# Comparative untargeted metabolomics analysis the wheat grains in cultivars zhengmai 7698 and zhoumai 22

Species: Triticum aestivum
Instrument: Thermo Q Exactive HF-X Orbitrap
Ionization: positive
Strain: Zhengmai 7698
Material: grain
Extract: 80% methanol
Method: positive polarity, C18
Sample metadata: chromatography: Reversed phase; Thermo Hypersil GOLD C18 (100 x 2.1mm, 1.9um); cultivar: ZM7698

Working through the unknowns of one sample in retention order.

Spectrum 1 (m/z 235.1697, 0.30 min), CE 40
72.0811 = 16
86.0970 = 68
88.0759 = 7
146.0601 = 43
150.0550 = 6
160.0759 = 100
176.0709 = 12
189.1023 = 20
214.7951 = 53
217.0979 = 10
By mass alone: 86.0970 C5H12N+, 72.0811 C4H10N+. Possible markers: 86.0970 (leucine or isoleucine immonium). The spectrum may be mixed.

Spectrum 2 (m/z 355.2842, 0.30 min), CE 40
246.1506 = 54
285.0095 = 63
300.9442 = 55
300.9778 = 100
Ion formula probably C21H39O4+. Much of the strong signal is not assigned to this ion.

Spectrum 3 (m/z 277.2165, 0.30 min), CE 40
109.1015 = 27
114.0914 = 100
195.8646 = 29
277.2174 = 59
Ion formula probably C18H29O2+. Another ion of the same compound would help confirm this. The spectrum may be mixed.

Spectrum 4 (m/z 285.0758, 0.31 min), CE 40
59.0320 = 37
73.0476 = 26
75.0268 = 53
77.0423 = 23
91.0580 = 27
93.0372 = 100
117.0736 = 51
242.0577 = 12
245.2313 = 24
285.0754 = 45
Not annotated. The spectrum may be mixed.

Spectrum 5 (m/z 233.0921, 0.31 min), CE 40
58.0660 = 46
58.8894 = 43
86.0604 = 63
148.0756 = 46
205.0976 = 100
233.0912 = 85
Ion formula probably C12H13N2O3+. Estimated probability 0.79. The spectrum may be mixed.
Candidates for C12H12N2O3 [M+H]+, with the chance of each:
  CC(C)(NC=O)C(=O)c1nc2ccccc2o1 0.40
  none of these 0.60
Peak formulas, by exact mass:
  58.0660 C3H8N+
  86.0604 C4H8NO+
  148.0756 C9H10NO+ (C3H3NO2 lost)
  205.0976 C11H13N2O2+ (CO lost)
  233.0912 C12H13N2O3+ (precursor)

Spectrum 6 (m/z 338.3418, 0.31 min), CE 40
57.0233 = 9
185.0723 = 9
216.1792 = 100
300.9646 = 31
Ion formula probably C22H44NO+. Much of the strong signal is not assigned to this ion.

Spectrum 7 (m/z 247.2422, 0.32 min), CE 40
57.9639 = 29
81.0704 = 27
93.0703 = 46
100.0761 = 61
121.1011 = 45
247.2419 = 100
Ion formula probably C18H31+. Estimated probability 0.88. The spectrum may be mixed.
Peak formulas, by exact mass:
  81.0704 C6H9+
  93.0703 C7H9+
  121.1011 C9H13+
  247.2419 C18H31+ (precursor)

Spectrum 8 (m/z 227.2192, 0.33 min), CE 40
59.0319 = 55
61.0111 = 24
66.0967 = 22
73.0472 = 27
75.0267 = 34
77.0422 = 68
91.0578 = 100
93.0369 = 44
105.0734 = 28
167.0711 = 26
Not annotated. The spectrum may be mixed.
